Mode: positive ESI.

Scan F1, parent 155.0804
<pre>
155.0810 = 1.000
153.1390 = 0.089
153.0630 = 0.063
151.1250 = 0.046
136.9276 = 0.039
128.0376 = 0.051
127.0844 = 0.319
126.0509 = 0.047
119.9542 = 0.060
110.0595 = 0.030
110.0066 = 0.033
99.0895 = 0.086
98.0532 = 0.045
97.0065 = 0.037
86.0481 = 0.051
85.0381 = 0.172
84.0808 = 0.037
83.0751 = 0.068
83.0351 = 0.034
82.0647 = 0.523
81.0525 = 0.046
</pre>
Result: Mass differences fit CO to 127.0844. Fragments with one fitting formula: 84.0808 C5H10N+, 82.0647 C5H8N+. Formula: undetermined. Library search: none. Retention time: 0.9 min.

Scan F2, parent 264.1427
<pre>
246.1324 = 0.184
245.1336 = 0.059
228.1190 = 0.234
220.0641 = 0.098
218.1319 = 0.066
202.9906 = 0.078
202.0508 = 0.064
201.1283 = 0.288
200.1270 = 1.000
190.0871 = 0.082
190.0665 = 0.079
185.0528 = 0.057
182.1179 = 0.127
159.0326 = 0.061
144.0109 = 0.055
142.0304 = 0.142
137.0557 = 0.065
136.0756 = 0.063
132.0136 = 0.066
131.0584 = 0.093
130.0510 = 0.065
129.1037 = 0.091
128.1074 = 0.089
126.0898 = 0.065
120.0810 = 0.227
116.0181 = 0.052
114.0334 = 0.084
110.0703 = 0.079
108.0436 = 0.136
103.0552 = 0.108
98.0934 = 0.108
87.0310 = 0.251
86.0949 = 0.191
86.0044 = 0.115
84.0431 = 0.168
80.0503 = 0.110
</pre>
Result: C11H22NO6+; most likely C11H21NO6 as [M+H]+. No structure assigned. This scan alone may not settle the call. (p = 0.77). Retention time: 0.9 min.
Annotated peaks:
80.0503: C5H6N+
103.0552: C8H7+
108.0436: C6H6NO+
120.0810: C8H10N+
128.1074: C7H14NO+
136.0756: C8H10NO+
182.1179: C10H16NO2+
200.1270: C10H18NO3+
246.1324: C11H20NO5+
Structure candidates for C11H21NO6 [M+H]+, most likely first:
CC(C)CC(NCC(=O)C(O)C(O)CO)C(=O)O, p=14%
CC(C)CC(NCC1(O)OCC(O)C1O)C(=O)O (in silico), p=12%
none of these, p=74%

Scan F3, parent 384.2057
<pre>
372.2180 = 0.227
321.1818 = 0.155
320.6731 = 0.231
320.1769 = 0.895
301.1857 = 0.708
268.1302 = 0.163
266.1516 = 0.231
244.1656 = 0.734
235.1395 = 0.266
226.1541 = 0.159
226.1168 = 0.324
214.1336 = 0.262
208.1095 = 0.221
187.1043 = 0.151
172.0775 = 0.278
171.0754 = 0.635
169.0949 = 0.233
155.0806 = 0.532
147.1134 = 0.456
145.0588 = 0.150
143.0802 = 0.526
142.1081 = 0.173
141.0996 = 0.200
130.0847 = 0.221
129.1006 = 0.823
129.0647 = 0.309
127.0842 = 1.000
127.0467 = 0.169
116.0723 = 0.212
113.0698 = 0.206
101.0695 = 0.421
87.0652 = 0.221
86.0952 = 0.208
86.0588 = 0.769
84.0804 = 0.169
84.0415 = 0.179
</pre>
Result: Fragments with one fitting formula: 142.1081 C5H12N5+, 84.0804 C5H10N+. Often a marker: 84.0804 (lysine or pipecolate immonium); isomers are possible. Formula: undetermined. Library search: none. Retention time: 1.0 min.

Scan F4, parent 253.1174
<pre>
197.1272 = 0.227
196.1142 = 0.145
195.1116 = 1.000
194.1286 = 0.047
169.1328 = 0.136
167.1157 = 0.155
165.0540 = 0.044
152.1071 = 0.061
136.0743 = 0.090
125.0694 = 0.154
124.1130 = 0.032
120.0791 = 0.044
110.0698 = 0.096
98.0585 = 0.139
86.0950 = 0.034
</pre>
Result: Ranked ion formulas (unconfirmed): C12H17N2O4+ (score 0.10, explains 39%). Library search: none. Retention time: 1.0 min.

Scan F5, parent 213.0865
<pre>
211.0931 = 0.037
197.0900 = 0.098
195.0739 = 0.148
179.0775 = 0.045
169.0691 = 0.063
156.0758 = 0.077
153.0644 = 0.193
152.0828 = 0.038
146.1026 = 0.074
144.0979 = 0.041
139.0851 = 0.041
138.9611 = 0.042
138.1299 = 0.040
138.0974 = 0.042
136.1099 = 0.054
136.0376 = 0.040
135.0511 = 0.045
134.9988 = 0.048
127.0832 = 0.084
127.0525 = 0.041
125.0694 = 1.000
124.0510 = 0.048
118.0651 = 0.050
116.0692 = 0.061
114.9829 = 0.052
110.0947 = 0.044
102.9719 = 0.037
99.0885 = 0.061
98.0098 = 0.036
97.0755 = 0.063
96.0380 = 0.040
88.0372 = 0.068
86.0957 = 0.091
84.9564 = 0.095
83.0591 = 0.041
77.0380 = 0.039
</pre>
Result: Ion formula C9H13N2O4+; adduct and structure open. This scan alone may not settle the call. Retention time: 1.0 min.

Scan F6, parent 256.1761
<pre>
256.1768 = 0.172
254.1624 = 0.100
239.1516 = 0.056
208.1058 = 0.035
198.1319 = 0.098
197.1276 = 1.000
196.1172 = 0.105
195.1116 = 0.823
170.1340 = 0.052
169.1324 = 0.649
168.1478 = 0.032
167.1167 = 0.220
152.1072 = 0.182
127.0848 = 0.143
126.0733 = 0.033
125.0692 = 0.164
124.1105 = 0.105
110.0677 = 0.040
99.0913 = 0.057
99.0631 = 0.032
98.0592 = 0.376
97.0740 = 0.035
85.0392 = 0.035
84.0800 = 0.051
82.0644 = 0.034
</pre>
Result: Ion formula probably C11H22N5O2+. (p = 0.67). Retention time: 1.0 min.
Annotated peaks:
84.0800: C5H10N+
98.0592: C5H8NO+
99.0913: C5H11N2+
152.1072: C9H14NO+
167.1167: C7H13N5+•
195.1116: C8H13N5O+•
197.1276: C10H17N2O2+
239.1516: C11H19N4O2+
256.1768: C11H22N5O2+ precursor
Structure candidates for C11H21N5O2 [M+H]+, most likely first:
CC(C)C1NC(=O)C(CCCNC(=N)N)NC1=O (in silico), p=16%
none of these, p=84%

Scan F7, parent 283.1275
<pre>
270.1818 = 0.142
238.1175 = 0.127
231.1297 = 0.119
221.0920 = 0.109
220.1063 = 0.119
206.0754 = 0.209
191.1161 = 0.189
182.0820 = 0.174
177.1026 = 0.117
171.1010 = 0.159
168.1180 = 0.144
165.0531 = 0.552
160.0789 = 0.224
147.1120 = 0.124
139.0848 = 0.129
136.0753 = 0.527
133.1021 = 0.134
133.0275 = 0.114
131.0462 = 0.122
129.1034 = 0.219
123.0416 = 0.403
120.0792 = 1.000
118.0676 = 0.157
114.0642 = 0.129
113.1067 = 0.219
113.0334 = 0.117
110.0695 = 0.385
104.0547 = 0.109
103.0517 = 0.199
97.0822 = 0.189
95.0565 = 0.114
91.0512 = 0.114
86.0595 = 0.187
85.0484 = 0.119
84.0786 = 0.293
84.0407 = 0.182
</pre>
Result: Ion formula probably C13H19N2O5+. This scan alone may not settle the call. Retention time: 1.0 min.

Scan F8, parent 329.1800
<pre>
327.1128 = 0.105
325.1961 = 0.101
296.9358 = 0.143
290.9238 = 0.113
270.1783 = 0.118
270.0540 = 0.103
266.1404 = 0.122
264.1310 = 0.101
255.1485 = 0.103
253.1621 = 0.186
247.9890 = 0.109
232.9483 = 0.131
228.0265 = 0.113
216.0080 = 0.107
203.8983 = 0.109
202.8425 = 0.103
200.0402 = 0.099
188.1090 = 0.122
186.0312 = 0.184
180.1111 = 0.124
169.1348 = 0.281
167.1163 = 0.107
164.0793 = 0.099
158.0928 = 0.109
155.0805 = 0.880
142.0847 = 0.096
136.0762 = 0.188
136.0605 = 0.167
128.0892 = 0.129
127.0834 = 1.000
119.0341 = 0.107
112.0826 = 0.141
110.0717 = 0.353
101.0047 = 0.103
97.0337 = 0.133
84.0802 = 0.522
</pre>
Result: Ion formula probably C14H25N4O5+. This scan alone may not settle the call. Retention time: 1.0 min.

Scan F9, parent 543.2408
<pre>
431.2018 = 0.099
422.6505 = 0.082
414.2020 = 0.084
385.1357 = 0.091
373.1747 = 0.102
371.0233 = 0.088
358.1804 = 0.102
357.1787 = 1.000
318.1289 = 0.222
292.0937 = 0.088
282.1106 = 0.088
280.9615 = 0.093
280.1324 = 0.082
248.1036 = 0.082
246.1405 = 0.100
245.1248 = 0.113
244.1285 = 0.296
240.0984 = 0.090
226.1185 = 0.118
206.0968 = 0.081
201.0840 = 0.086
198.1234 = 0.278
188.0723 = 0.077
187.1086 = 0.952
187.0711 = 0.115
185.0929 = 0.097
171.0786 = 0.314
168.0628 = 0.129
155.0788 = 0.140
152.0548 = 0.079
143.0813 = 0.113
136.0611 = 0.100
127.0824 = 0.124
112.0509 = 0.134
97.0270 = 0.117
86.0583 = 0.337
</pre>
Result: C22H35N6O10+; most likely C22H34N6O10 as [M+H]+. No structure assigned. This scan alone may not settle the call. (p = 0.80). Retention time: 1.0 min.
Annotated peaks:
97.0270: C3H3N3O+•
112.0509: C4H6N3O+
143.0813: C6H11N2O2+
152.0548: C4H10NO5+
171.0786: C10H9N3+•
185.0929: C8H13N2O3+
187.0711: C7H11N2O4+
187.1086: C8H15N2O3+
198.1234: C9H16N3O2+
206.0968: C15H12N+
226.1185: C10H16N3O3+
240.0984: C10H14N3O4+
244.1285: C10H18N3O4+
245.1248: C9H17N4O4+
248.1036: C12H14N3O3+
280.1324: C18H18NO2+
292.0937: C13H14N3O5+
318.1289: C12H20N3O7+
373.1747: C20H25N2O5+
385.1357: C15H21N4O8+

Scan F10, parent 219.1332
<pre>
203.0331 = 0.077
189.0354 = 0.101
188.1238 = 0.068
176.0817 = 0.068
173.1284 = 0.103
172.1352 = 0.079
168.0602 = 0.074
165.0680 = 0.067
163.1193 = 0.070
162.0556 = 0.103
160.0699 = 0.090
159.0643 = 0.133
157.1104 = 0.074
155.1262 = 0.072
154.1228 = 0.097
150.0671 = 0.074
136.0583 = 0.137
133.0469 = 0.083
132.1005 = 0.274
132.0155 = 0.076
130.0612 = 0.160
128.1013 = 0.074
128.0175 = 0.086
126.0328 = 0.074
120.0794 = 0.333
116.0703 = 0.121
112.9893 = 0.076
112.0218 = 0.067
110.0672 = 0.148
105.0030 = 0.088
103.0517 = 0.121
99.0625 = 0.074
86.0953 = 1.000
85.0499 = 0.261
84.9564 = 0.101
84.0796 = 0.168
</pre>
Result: Ion formula probably C9H19N2O4+. This scan alone may not settle the call. Retention time: 1.0 min.

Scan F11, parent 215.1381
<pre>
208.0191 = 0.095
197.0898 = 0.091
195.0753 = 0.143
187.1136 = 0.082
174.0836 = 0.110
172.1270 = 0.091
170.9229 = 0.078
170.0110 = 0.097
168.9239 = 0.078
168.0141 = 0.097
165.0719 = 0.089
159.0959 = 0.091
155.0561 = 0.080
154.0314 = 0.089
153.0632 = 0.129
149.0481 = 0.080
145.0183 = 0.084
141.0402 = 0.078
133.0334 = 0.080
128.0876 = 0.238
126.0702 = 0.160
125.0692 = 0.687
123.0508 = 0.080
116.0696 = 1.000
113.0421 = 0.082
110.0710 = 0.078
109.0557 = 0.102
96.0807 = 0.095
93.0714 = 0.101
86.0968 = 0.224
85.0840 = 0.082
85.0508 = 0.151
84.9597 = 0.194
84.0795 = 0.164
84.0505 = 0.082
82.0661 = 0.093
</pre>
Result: Ion formula C10H19N2O3+; adduct and structure open. This scan alone may not settle the call. Much of the strong signal is not assigned to this ion. Retention time: 1.0 min.

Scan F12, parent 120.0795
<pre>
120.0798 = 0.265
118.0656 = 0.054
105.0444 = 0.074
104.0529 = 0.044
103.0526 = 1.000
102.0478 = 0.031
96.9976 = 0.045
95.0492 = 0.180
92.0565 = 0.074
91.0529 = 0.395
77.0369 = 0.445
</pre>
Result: Mass differences fit NH3 to 103.0526. Fragments with one fitting formula: 118.0656 C8H8N+. Formula: undetermined. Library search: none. Retention time: 1.0 min.

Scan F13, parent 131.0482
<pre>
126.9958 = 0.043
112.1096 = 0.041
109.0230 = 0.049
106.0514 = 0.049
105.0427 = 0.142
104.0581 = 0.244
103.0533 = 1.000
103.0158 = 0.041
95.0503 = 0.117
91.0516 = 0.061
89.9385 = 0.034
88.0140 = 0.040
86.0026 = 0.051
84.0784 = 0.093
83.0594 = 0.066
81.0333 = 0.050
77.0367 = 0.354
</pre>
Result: Mass differences fit CO to 103.0533. Fragments with one fitting formula: 103.0533 C8H7+. Formula: undetermined. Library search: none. Retention time: 1.0 min.

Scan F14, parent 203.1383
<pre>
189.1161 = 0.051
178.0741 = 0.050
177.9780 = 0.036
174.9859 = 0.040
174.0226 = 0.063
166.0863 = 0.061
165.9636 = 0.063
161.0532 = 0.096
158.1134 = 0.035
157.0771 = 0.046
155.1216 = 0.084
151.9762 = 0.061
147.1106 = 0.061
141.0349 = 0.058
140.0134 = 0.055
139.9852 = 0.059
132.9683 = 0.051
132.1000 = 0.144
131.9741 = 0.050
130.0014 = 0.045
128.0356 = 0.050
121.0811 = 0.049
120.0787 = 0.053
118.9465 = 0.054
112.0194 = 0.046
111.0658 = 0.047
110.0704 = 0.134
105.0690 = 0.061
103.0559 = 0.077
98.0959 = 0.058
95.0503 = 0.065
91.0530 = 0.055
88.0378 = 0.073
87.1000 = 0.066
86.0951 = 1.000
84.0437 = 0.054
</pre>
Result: Ion formula probably C9H19N2O3+. Retention time: 1.1 min.

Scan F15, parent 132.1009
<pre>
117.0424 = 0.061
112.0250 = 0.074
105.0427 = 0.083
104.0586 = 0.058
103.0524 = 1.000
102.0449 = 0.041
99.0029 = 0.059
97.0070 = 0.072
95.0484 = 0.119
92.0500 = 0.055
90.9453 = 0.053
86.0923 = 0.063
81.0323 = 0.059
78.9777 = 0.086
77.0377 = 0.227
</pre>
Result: Ion formula probably C6H14NO2+. Much of the strong signal is not assigned to this ion. Retention time: 1.1 min.

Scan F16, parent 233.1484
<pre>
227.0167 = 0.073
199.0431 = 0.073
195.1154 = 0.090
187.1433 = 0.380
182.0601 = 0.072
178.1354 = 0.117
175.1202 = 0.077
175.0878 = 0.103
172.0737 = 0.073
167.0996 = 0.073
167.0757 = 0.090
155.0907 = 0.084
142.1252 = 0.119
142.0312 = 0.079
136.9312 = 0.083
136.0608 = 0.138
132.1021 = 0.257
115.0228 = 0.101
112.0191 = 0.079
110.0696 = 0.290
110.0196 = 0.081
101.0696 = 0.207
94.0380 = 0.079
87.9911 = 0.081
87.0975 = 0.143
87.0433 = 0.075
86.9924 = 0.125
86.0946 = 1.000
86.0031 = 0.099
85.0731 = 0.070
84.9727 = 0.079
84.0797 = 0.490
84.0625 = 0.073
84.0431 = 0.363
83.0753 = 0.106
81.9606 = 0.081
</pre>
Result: Ion formula C10H21N2O4+; adduct and structure open. This scan alone may not settle the call. Retention time: 1.1 min.

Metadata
Acquired on: maXis
Strain: Treponema denticola AL_2
Method: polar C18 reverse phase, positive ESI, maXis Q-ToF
Extract: methanol
Time: 72 h anaerobic incubation
Medium: fecal culture medium with bile salts
Run type: medium control
Dataset: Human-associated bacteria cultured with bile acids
